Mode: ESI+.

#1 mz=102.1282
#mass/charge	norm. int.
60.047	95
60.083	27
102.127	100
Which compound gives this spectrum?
Tentative composition C6H16N+. Elutes at 2.9 min.

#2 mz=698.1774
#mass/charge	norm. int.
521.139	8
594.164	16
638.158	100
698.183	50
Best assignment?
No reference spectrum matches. Candidate ion formulas, none certain: C26H36NO21+, score 0.30. Neutral losses: C2H4O2 to 638.158. Elutes at 2.9 min.

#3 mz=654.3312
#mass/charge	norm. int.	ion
393.088	5	C15H23O8P2+
525.181	13	C25H35O8P2+ (C8H19N lost)
581.242	33	C29H43O8P2+ (C4H11N lost)
637.304	100	C33H51O8P2+ (NH3 lost)
654.330	14	C33H54NO8P2+ (precursor)
Which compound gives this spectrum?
Tentatively CC(C)(C)c1ccc(OP2(=O)OCC3(CO2)COP(=O)(Oc2ccc(C(C)(C)C)cc2C(C)(C)C)OC3)c(C(C)(C)C)c1 (C33H50O8P2, [M+NH4]+). Confidence 0.63. Elutes at 2.7 min.
Ranked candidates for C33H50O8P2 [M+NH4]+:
- CC(C)(C)c1ccc(OP2(=O)OCC3(CO2)COP(=O)(Oc2ccc(C(C)(C)C)cc2C(C)(C)C)OC3)c(C(C)(C)C)c1: 0.63
- something else: 0.37

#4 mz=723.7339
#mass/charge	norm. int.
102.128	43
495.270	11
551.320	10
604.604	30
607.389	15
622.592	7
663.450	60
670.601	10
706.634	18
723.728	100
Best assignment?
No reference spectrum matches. Formula: undetermined. Fragments with one fitting formula: 102.128 C6H16N+. Elutes at 8.5 min.

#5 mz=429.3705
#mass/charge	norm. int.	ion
163.113	4
165.092	51	C10H13O2+
191.103	3
205.122	4	C13H17O2+
373.303	3
383.339	2
394.411	3
401.328	3
429.374	100	C29H49O2+ (precursor)
Annotation?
Tentative composition C29H49O2+. A better scan would help confirm this. Confidence 0.77. Elutes at 5.3 min.

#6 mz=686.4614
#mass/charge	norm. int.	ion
149.022	31	C8H5O3+
167.035	7	C8H7O4+
205.084	9
279.159	32	C16H23O4+
391.284	100	C24H39O4+
686.457	11	C40H64NO8+ (precursor)
Best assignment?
Tentative composition C40H64NO8+. This ion alone may not settle the call. Confidence 0.86. Elutes at 3.4 min.

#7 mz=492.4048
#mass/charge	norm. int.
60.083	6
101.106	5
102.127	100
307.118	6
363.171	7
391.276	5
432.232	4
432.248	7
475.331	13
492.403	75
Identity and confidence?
Tentative composition C30H54NO4+. A better scan would help confirm this. Confidence 0.80. Elutes at 3.4 min.

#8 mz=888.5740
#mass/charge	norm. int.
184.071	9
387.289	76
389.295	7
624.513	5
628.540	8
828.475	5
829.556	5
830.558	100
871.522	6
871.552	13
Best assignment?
Tentative composition C50H83NO10P+. Elutes at 5.3 min.

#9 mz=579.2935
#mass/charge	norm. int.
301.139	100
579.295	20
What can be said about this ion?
Composition C32H44NaO8+; not identified further. A better scan would help confirm this. Elutes at 3.2 min.

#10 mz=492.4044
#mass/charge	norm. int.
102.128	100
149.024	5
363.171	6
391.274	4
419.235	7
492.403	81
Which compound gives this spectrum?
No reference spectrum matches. Candidate ion formulas, none certain: C30H54NO4+, score 0.43. Fragments with one fitting formula: 102.128 C6H16N+. Elutes at 3.9 min.

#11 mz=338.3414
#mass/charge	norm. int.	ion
59.063	7
69.072	1
83.086	2	C6H11+
97.102	2	C7H13+
135.116	1	C10H15+
149.132	2	C11H17+ (C11H27NO lost)
256.263	4	C16H34NO+ (C6H10 lost)
303.303	7	C22H39+ (H2O + NH3 lost)
321.314	12	C22H41O+ (NH3 lost)
338.341	100	C22H44NO+ (precursor)
Which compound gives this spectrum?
Tentatively the lipid FA 22:1 amide (C22H43NO, [M+H]+). Confidence 0.64. Elutes at 4.1 min.

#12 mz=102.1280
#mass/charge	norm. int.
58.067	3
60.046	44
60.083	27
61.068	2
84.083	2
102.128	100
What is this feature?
Tentative composition C6H16N+. Elutes at 5.4 min.

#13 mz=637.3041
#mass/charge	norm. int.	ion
337.023	4	C11H15O8P2+
393.085	5	C15H23O8P2+
469.117	3	C21H27O8P2+ (C12H24 lost)
525.181	15	C25H35O8P2+ (C8H16 lost)
581.242	52	C29H43O8P2+ (C4H8 lost)
637.306	100	C33H51O8P2+ (precursor)
Best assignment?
Tentative composition C33H51O8P2+. This ion alone may not settle the call. Confidence 0.76. Elutes at 2.7 min.

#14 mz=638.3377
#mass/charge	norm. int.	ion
223.052	4	C11H12O3P+
271.206	4	C19H27O+
279.115	5	C15H20O3P+
335.178	7
453.123	9	C21H27O7P2+ (C12H27N lost)
509.185	28	C25H35O7P2+ (C8H19N lost)
565.248	29	C29H43O7P2+ (C4H11N lost)
621.309	100	C33H51O7P2+ (NH3 lost)
638.336	17	C33H54NO7P2+ (precursor)
Annotation?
Tentative composition C33H54NO7P2+. Confidence 0.59. Elutes at 4.9 min.
Ranked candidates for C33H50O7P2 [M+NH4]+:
- CC(C)(C)c1ccc(OP2OCC3(CO2)COP(=O)(Oc2ccc(C(C)(C)C)cc2C(C)(C)C)OC3)c(C(C)(C)C)c1: 0.39
- something else: 0.61

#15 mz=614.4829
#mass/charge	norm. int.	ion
89.061	3	C4H9O2+
133.086	6	C6H13O3+
177.112	4	C8H17O4+
221.138	2	C10H21O5+
371.229	2	C16H35O9+
415.254	29	C18H39O10+ (C13H29N lost)
555.165	2
597.456	3	C31H65O10+ (NH3 lost)
614.484	100	C31H68NO10+ (precursor)
Best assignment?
C31H68NO10+; most likely C31H64O10 as [M+NH4]+. No structure assigned. Confidence 0.85. Elutes at 1.8 min.
Ranked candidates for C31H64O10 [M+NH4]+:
- CCCCCCCCCCCCCOCCOCCOCCOCCOCCOCCOCCOCCOCCO: 0.05
- CCCCCCCC(CCCCC)OCCOCCOCCOCCOCCOCCOCCOCCOCCO: 0.05
- CCCCCCCCCCCC(C)OCCOCCOCCOCCOCCOCCOCCOCCOCCO (in silico): 0.03
- something else: 0.87

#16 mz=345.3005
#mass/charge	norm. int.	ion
85.104	4
95.087	5
253.252	20	C17H33O+ (C3H8O3 lost)
271.264	10	C17H35O2+ (C3H6O2 lost)
285.058	5
285.167	24
309.248	5
327.290	100	C20H39O3+ (H2O lost)
328.082	37
345.297	18	C20H41O4+ (precursor)
Which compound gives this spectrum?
Tentatively the lipid MG 17:0 (C20H40O4, [M+H]+). Confidence 0.53. Elutes at 3.3 min.

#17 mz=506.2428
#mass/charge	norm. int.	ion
147.020	8	C5H8O3P+
321.029	33	C11H15O7P2+ (C12H27N lost)
377.092	99	C15H23O7P2+ (C8H19N lost)
433.154	54	C19H31O7P2+ (C4H11N lost)
489.216	100	C23H39O7P2+ (NH3 lost)
506.243	30	C23H42NO7P2+ (precursor)
Best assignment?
C23H42NO7P2+; most likely C23H38O7P2 as [M+NH4]+. No structure assigned. Confidence 0.81. Elutes at 2.0 min.
Ranked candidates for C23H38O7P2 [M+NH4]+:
- CC(C)(C)c1cc(C(C)(C)C)c(OP2OCC3(CO2)COP(=O)(O)OC3)c(C(C)(C)C)c1 (in silico): 0.18
- something else: 0.82

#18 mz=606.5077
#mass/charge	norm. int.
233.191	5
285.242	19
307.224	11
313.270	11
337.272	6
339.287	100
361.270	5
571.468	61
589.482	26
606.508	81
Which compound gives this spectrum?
Composition C37H68NO5+; not identified further. A better scan would help confirm this. Elutes at 7.0 min.

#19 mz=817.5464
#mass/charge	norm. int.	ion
217.158	15	C15H21O+
219.174	77	C15H23O+
260.165	7	C16H22NO2+
346.176	20	C18H24N3O4+
564.342	68	C33H46N3O5+
632.332	24	C36H46N3O7+ (C12H27N lost)
688.397	27	C40H54N3O7+ (C8H19N lost)
744.455	16	C44H62N3O7+ (C4H11N lost)
782.506	32
817.545	100	C48H73N4O7+ (precursor)
Identity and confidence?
C48H73N4O7+; most likely C48H69N3O7 as [M+NH4]+. No structure assigned. Likely class: Benzene and substituted derivatives. Confidence 0.74. Elutes at 5.3 min.
Ranked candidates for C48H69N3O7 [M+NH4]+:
- CC(C)(C)c1cc(Cn2c(=O)n(Cc3cc(C(C)(C)C)c(O)c(C(C)(C)C)c3)c(=O)n(C(O)c3cc(C(C)(C)C)c(O)c(C(C)(C)C)c3)c2=O)cc(C(C)(C)C)c1O (in silico): 0.12
- CC(C)(C)c1cc(Cn2c(=O)n(Cc3cc(C(C)(C)C)c(O)c(C(C)(C)C)c3)c(=O)n(Cc3cc(C(C)(C)C)c(O)c(C(C)(C)CO)c3)c2=O)cc(C(C)(C)C)c1O (in silico): 0.04
- something else: 0.84

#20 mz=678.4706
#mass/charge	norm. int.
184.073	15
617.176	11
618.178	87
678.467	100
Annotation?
Tentative composition C35H69NO9P+. Elutes at 3.0 min.

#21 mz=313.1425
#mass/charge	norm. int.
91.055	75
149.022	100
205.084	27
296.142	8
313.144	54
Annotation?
Composition C19H21O4+; not identified further. A better scan would help confirm this. Elutes at 5.2 min.

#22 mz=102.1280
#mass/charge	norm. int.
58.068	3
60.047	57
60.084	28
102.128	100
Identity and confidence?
Tentative composition C6H16N+. Elutes at 5.2 min.

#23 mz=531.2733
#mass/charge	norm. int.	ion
119.086	28	C9H11+
133.066	6	C9H9O+
235.150	2
263.126	4
279.124	2	C15H19O5+
307.122	3
397.201	6	C24H29O5+ (C9H10O lost)
411.184	6
472.309	13
531.275	100	C33H39O6+ (precursor)
Best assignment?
Tentative composition C33H39O6+. This ion alone may not settle the call. Confidence 0.77. Elutes at 2.3 min.

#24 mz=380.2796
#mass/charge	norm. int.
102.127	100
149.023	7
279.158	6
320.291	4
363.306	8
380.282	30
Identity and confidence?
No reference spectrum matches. Candidate ion formulas, none certain: C22H38NO4+, score 0.74. If C22H38NO4+: fragments: 279.158 C16H23O4+, 149.023 C8H5O3+, 102.127 C6H16N+. Elutes at 3.3 min.

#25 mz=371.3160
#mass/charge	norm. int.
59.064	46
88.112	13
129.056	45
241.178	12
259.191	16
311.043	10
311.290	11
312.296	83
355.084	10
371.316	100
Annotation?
Composition C22H43O4+; not identified further. A better scan would help confirm this. Elutes at 3.4 min.

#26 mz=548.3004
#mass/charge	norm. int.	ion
119.086	54	C9H11+
133.065	15	C9H9O+
235.147	5	C18H19+
263.128	24	C15H19O4+
307.118	9	C16H19O6+
397.201	25	C24H29O5+ (C9H13NO lost)
411.180	15	C24H27O6+ (C9H15N lost)
531.273	100	C33H39O6+ (NH3 lost)
548.300	35	C33H42NO6+ (precursor)
Annotation?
C33H42NO6+; most likely C33H38O6 as [M+NH4]+. No structure assigned. Confidence 0.90. Elutes at 2.1 min.

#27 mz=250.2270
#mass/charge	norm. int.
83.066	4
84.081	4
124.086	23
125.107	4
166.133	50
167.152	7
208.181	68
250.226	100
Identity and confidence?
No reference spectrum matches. Formula: undetermined. Neutral losses: C3H6 to 208.181. Fragments with one fitting formula: 166.133 C9H16N3+, 125.107 C7H13N2+, 84.081 C5H10N+. Elutes at 5.0 min.

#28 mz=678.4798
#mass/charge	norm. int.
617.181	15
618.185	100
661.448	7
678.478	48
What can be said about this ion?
Tentative composition C35H68NO11+. Some main peaks are unassigned, so the spectrum may be mixed. Elutes at 1.3 min.

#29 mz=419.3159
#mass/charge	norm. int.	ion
71.087	12
85.102	11	C6H13+
127.148	8	C9H19+
149.023	70	C8H5O3+
167.036	7
275.161	17
293.173	9
293.191	3
402.363	4
419.315	100	C26H43O4+ (precursor)
What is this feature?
Tentative composition C26H43O4+. This spectrum alone may not be enough to confirm it. Confidence 0.56. Elutes at 4.4 min.
Ranked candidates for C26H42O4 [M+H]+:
- Diisononyl phthalate, CC(C)CCCCCCOC(=O)c1ccccc1C(=O)OCCCCCCC(C)C: 0.16
- Maxacalcitol, C=C1C(=CC=C2CCCC3(C)C2CCC3C(C)OCCC(C)(C)O)CC(O)CC1O: 0.12
- Bis(3,5,5-trimethylhexyl) phthalate, CC(CCOC(=O)c1ccccc1C(=O)OCCC(C)CC(C)(C)C)CC(C)(C)C: 0.05
- Dinonyl phthalate, CCCCCCCCCOC(=O)c1ccccc1C(=O)OCCCCCCCCC: 0.04
- something else: 0.63

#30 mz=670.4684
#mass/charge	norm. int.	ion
119.086	15	C9H11+
239.237	15	C16H31O+
385.296	42	C22H41O5+
481.384	4
501.355	24	C31H49O5+ (C9H15NO2 lost)
519.365	63
635.506	4
653.440	81	C40H61O7+ (NH3 lost)
653.485	12
670.467	100	C40H64NO7+ (precursor)
What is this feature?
Tentative composition C40H64NO7+. Confidence 0.62. Elutes at 5.1 min.

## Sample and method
Run type: pooled QC
Method: QTOF positive mode
Project: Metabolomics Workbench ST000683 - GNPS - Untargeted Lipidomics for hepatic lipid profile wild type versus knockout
Keywords: Metabolomics Workbench, ST000683, MS analysis
